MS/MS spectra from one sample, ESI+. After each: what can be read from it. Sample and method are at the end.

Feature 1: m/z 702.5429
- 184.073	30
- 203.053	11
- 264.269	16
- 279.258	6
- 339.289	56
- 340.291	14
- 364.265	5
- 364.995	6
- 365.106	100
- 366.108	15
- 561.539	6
Best ion formula, uncertain: C39H77NO7P+. RT 10.4 min.

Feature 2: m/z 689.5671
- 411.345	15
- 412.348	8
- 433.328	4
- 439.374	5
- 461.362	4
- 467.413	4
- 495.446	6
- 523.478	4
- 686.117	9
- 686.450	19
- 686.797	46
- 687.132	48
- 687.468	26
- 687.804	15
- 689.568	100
Best ion formula, uncertain: C41H78NaO6+. Much of the strong signal is not assigned to this ion. RT 12.0 min.

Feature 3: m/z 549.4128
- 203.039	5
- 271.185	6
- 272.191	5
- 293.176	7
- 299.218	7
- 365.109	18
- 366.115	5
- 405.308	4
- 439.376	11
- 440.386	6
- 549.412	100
Best ion formula, uncertain: C31H58NaO6+. RT 11.3 min.

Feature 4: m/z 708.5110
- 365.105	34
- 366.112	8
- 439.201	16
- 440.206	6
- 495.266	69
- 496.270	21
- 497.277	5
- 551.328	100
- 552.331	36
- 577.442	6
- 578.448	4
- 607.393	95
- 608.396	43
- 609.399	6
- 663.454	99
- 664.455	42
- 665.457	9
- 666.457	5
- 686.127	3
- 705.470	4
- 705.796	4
Precursor loses C2H7N to 663.454. Ranked ion formulas (unconfirmed): C46H66N3O3+ 0.12. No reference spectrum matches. RT 11.8 min.

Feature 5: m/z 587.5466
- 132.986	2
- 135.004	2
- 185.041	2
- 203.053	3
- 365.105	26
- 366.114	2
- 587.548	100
Best ion formula, uncertain: C36H72N2NaO2+. Another ion of the same compound would help confirm this. RT 13.1 min.

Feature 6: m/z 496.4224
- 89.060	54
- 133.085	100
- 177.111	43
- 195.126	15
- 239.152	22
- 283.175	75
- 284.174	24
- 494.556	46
Best ion formula, uncertain: C26H58NO7+. A better scan would help confirm this. RT 8.5 min.

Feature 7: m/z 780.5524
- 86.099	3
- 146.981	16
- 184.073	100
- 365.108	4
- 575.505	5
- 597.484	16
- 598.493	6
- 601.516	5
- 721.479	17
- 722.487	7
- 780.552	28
Best ion formula, uncertain: C42H80NNaO8P+. Likely class: Glycerophospholipids. Confidence 0.62. RT 8.8 min.
Assigned peaks: 780.552 precursor; 721.479 C39H71NaO8P+ (C3H9N lost); 601.516 C37H70NaO4+; 598.493 C33H70NNaO4P+; 575.505 C37H67O4+

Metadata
Source given for the study: food fermentation metagenome
MS platform: maXis
Preparation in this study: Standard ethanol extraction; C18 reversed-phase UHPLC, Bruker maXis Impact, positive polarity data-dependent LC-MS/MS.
Extract: ethanol
Method: maXis Impact, C18 RP-UHPLC, positive mode LC-MS/MS
Material: Yogurt_fruit_variety_whole_milk
Food description: blueberry yogurt (GMO free Yoplait)
Dose: 14 uL injection
Data set: GFOP - Food - Plate4 fermented
